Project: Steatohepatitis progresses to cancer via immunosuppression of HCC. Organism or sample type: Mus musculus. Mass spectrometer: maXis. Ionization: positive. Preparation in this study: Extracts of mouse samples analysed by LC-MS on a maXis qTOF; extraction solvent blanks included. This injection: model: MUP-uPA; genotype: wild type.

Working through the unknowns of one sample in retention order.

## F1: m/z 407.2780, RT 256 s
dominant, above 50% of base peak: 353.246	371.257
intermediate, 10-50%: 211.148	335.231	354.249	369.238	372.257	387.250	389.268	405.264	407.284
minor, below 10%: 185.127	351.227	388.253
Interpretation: Tentatively 3-Dehydrocholic acid, CC(CCC(=O)O)C1CCC2C3C(O)CC4CC(=O)CCC4(C)C3CC(O)C12C or a related isomer (C24H38O5, [M+H]+). Likely class: Steroids and steroid derivatives. Confidence 0.51.
Candidates for C24H38O5 [M+H]+, with the chance of each: 3-Dehydrocholic acid, CC(CCC(=O)O)C1CCC2C3C(O)CC4CC(=O)CCC4(C)C3CC(O)C12C, p=0.24; something else, p=0.76
Assigned peaks: 389.268 C24H37O4+; 371.257 C24H35O3+; 353.246 C24H33O2+; 211.148 C16H19+

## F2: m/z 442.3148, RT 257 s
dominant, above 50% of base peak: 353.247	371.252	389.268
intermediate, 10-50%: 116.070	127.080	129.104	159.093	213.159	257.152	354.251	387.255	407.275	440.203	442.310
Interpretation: Composition C24H44NO6+; not identified further. This scan alone may not settle the call.

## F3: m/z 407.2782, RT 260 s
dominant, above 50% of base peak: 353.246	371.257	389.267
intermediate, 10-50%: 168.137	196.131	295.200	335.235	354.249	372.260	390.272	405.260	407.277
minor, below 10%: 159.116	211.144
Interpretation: Tentatively 3-alpha-7-beta-12-keto, CC(CCC(=O)O)C1CCC2C3C(O)CC4CC(O)CCC4(C)C3CC(=O)C12C (C24H38O5, [M+H]+). Confidence 0.54.
Candidates for C24H38O5 [M+H]+, with the chance of each: 3-alpha-7-beta-12-keto, CC(CCC(=O)O)C1CCC2C3C(O)CC4CC(O)CCC4(C)C3CC(=O)C12C, p=0.54; 3alpha,12beta-Dihydroxy-11-oxo-5beta-cholan-24-oic Acid, CC(CCC(=O)O)C1CCC2C3CCC4CC(O)CCC4(C)C3C(=O)C(O)C12C, p=0.05; CC(CCC(=O)O)C1CC(=O)C2C3CCC4CC(O)CCC4(C)C3CC(O)C12C, p=0.04; something else, p=0.37
Assigned peaks: 407.277 precursor; 389.267 C24H37O4+; 371.257 C24H35O3+; 353.246 C24H33O2+; 335.235 C24H31O+; 159.116 C12H15+

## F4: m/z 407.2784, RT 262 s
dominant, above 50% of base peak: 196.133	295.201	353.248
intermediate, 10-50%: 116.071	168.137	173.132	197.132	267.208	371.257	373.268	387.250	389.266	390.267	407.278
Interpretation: Composition C24H39O5+; not identified further. Much of the strong signal is not assigned to this ion.

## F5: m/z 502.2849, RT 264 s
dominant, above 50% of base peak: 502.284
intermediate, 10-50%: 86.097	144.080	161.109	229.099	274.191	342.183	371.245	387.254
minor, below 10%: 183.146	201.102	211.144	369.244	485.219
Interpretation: Tentative composition C26H40N5O3S+. This scan alone may not settle the call. Confidence 0.70.
Assigned peaks: 502.284 precursor; 274.191 C16H24N3O+; 211.144 C11H19N2O2+; 201.102 C12H13N2O+; 161.109 C7H17N2S+; 144.080 C10H10N+; 86.097 C5H12N+

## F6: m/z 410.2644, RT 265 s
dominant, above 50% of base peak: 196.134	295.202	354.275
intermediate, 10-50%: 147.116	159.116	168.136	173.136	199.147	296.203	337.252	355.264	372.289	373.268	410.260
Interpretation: Likely formula C21H35N3O5 ([M+H]+, ion C21H36N3O5+). Likely class: Carboxylic acids and derivatives. This scan alone may not settle the call. Confidence 0.92.
Assigned peaks: 410.260 precursor; 354.275 C19H36N3O3+; 295.202 C16H27N2O3+; 199.147 C15H19+; 196.134 C11H18NO2+; 168.136 C10H18NO+; 159.116 C12H15+; 147.116 C11H15+

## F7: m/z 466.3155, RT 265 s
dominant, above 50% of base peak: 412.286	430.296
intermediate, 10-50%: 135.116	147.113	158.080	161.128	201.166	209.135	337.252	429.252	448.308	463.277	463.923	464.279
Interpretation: Tentatively glycocholic acid, CC(CCC(=O)NCC(=O)O)C1CCC2C3C(O)CC4CC(O)CCC4(C)C3CC(O)C12C or a related isomer (C26H43NO6, [M+H]+). Likely class: Steroids and steroid derivatives. Confidence 0.56.
Assigned peaks: 448.308 C26H42NO5+; 430.296 C26H40NO4+; 412.286 C26H38NO3+; 337.252 C24H33O+; 158.080 C7H12NO3+; 135.116 C10H15+

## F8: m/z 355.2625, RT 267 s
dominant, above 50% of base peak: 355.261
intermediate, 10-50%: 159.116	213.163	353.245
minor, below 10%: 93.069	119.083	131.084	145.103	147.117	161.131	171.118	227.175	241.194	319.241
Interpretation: Tentative composition C24H35O2+. Confidence 0.84.
Assigned peaks: 355.261 precursor; 319.241 C24H31+; 241.194 C18H25+; 213.163 C16H21+; 171.118 C13H15+; 161.131 C12H17+; 159.116 C12H15+; 147.117 C11H15+; 131.084 C10H11+; 93.069 C7H9+

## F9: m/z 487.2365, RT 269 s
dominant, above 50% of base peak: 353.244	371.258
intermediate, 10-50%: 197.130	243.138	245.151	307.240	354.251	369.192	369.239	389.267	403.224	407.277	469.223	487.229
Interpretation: Tentative composition C24H39O8S+. Confidence 0.60.
Assigned peaks: 487.229 precursor; 469.223 C24H37O7S+; 407.277 C24H39O5+; 389.267 C24H37O4+; 371.258 C21H39O3S+; 307.240 C23H31+; 245.151 C16H21O2+; 243.138 C16H19O2+; 197.130 C15H17+

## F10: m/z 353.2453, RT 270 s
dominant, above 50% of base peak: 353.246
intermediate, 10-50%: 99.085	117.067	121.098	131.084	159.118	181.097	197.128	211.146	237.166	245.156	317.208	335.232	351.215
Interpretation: Tentative composition C24H33O2+. This scan alone may not settle the call. Much of the strong signal is not assigned to this ion.

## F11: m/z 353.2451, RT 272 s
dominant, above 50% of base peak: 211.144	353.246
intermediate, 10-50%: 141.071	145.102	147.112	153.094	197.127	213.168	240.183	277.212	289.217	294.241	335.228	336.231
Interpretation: Tentative composition C24H33O2+. This scan alone may not settle the call. Much of the strong signal is not assigned to this ion.

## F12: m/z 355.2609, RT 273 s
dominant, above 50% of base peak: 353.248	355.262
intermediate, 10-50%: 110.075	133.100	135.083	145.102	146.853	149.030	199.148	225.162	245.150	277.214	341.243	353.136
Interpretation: Composition C24H35O2+; not identified further. This scan alone may not settle the call.

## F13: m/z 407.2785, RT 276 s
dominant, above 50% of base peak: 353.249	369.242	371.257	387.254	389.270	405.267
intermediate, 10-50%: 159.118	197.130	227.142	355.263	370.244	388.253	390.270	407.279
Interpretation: Likely formula C24H38O5 ([M+H]+, ion C24H39O5+).

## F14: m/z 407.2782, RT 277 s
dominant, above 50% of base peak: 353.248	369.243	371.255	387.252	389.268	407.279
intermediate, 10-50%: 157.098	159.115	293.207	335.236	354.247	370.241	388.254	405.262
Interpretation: Likely formula C24H38O5 ([M+H]+, ion C24H39O5+).

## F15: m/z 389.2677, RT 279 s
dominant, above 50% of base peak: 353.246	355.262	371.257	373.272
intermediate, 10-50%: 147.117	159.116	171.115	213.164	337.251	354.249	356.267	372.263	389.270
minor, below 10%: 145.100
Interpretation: Composition C24H37O4+; not identified further. Possibly formed in the source.

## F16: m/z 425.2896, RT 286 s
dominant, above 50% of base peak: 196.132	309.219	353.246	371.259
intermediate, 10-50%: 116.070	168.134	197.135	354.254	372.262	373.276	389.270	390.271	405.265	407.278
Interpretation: Tentative composition C24H41O6+. Confidence 0.55.
Assigned peaks: 407.278 C24H39O5+; 389.270 C24H37O4+; 371.259 C24H35O3+; 353.246 C24H33O2+; 309.219 C22H29O+

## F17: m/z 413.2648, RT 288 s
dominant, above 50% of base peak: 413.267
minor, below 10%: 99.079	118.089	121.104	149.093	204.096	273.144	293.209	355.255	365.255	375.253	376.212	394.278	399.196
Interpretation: Tentative composition C24H38NaO4+. This scan alone may not settle the call.

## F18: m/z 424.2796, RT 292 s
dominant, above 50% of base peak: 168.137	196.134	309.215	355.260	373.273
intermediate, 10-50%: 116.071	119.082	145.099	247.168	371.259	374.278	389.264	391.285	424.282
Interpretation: Tentative composition C24H39O6+. The selected precursor is its M+1 isotope peak.

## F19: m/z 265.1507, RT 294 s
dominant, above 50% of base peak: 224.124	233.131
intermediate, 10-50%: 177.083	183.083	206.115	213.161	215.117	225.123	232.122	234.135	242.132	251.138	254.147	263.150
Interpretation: No confident formula. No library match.

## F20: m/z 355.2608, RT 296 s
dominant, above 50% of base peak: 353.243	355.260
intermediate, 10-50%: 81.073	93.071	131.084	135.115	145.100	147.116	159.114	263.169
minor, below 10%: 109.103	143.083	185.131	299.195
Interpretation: Tentative composition C24H35O2+.

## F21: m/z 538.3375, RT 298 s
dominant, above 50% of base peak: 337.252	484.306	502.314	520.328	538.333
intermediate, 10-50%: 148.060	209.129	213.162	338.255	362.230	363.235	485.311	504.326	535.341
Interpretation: Likely Glu-CA, CC(CCC(=O)NC(CCC(=O)O)C(=O)O)C1CCC2C3C(O)CC4CC(O)CCC4(C)C3CC(O)C12C or a close isomer (C29H47NO8, [M+H]+). Likely class: Steroids and steroid derivatives. Confidence 0.79.
Candidates for C29H47NO8 [M+H]+, with the chance of each: Glu-CA, CC(CCC(=O)NC(CCC(=O)O)C(=O)O)C1CCC2C3C(O)CC4CC(O)CCC4(C)C3CC(O)C12C, p=0.19; something else, p=0.81
Assigned peaks: 538.333 precursor; 520.328 C29H46NO7+; 502.314 C29H44NO6+; 484.306 C29H42NO5+; 363.235 C18H35O7+; 362.230 C21H32NO4+; 213.162 C16H21+; 148.060 C5H10NO4+

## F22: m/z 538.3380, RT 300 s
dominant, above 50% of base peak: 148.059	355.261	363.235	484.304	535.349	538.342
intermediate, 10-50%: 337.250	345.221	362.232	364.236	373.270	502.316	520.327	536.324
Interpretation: Losses from the precursor: H2O to 520.327, 2 H2O to 502.316, 3 H2O to 484.304. No confident formula. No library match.

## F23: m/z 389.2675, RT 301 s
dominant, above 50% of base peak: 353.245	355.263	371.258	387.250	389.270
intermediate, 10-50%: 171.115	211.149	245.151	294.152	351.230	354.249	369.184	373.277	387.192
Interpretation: Composition C24H37O4+; not identified further. Possibly formed in the source.

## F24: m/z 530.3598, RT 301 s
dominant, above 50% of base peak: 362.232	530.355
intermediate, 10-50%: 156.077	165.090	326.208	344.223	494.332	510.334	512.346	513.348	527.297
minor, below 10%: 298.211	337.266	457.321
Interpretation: Likely His-CDCA, CC(CCC(=O)NC(Cc1cnc[nH]1)C(=O)O)C1CCC2C3C(O)CC4CC(O)CCC4(C)C3CCC12C or a close isomer (C30H47N3O5, [M+H]+). Likely class: Steroids and steroid derivatives. This scan alone may not settle the call. Confidence 0.76.
Candidates for C30H47N3O5 [M+H]+, with the chance of each: CC(CCC(=O)O)C1CCC2C3C(O)CC4CC(NC(Cc5cnc[nH]5)C(=O)O)CCC4(C)C3CCC12C, p=0.06; His-CDCA, CC(CCC(=O)NC(Cc1cnc[nH]1)C(=O)O)C1CCC2C3C(O)CC4CC(O)CCC4(C)C3CCC12C, p=0.04; something else, p=0.90
Assigned peaks: 530.355 precursor; 512.346 C30H46N3O4+; 494.332 C30H44N3O3+; 362.232 C21H32NO4+; 344.223 C21H30NO3+; 337.266 C16H37N2O5+; 298.211 C15H28N3O3+; 165.090 C10H13O2+; 156.077 C6H10N3O2+

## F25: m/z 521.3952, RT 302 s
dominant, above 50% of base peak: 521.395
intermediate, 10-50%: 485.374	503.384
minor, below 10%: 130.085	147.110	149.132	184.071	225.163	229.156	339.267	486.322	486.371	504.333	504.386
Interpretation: Tentatively Lys-CDCA, CC(CCC(=O)NC(CCCCN)C(=O)O)C1CCC2C3C(O)CC4CC(O)CCC4(C)C3CCC12C or a related isomer (C30H52N2O5, [M+H]+). Likely class: Steroids and steroid derivatives. Confidence 0.56.
Candidates for C30H52N2O5 [M+H]+, with the chance of each: Lys-CDCA, CC(CCC(=O)NC(CCCCN)C(=O)O)C1CCC2C3C(O)CC4CC(O)CCC4(C)C3CCC12C, p=0.09; CC(CCC(=O)NCCCCC(N)C(=O)O)C1CCC2C3C(O)CC4CC(O)CCC4(C)C3CCC12C (in silico), p=0.04; something else, p=0.87
Assigned peaks: 521.395 precursor; 503.384 C30H51N2O4+; 485.374 C30H49N2O3+; 229.156 C16H21O+; 225.163 C17H21+; 149.132 C11H17+; 130.085 C6H12NO2+

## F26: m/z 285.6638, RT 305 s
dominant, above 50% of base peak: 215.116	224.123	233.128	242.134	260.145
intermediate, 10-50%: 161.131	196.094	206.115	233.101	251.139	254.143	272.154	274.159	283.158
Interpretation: No confident formula. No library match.

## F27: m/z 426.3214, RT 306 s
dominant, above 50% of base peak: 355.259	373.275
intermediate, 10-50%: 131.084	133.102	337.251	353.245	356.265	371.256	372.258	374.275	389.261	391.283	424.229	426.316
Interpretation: Likely cholic acid, CC(CCC(=O)O)C1CCC2C3C(O)CC4CC(O)CCC4(C)C3CC(O)C12C or a close isomer (C24H40O5, [M+NH4]+). Likely class: Steroids and steroid derivatives. Confidence 0.77.
Candidates for C24H40O5 [M+NH4]+, with the chance of each: cholic acid, CC(CCC(=O)O)C1CCC2C3C(O)CC4CC(O)CCC4(C)C3CC(O)C12C, p=0.23; Muricholic acid, CC(CCC(=O)O)C1CCC2C3C(O)C(O)C4CC(O)CCC4(C)C3CCC12C, p=0.11; 1,3,12-Trihydroxycholan-24-oic acid, CC(CCC(=O)O)C1CCC2C3CCC4CC(O)CC(O)C4(C)C3CC(O)C12C, p=0.03; 6a,12a-Dihydroxylithocholic acid, CC(CCC(=O)O)C1CCC2C3CC(O)C4CC(O)CCC4(C)C3CC(O)C12C, p=0.03; something else, p=0.60
Assigned peaks: 426.316 precursor; 391.283 C24H39O4+; 373.275 C24H37O3+; 355.259 C24H35O2+; 337.251 C24H33O+; 133.102 C10H13+; 131.084 C10H11+

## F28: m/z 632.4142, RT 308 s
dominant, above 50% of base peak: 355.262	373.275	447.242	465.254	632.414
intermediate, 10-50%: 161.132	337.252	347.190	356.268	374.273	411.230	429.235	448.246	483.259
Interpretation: Tentative composition C36H58NO8+. This scan alone may not settle the call. Confidence 0.81.
Assigned peaks: 632.414 precursor; 373.275 C24H37O3+; 355.262 C24H35O2+; 337.252 C24H33O+; 161.132 C12H17+

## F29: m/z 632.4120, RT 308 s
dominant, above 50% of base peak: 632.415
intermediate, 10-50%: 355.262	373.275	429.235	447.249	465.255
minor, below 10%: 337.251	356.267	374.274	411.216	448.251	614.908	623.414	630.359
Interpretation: Tentative composition C36H58NO8+. This scan alone may not settle the call.
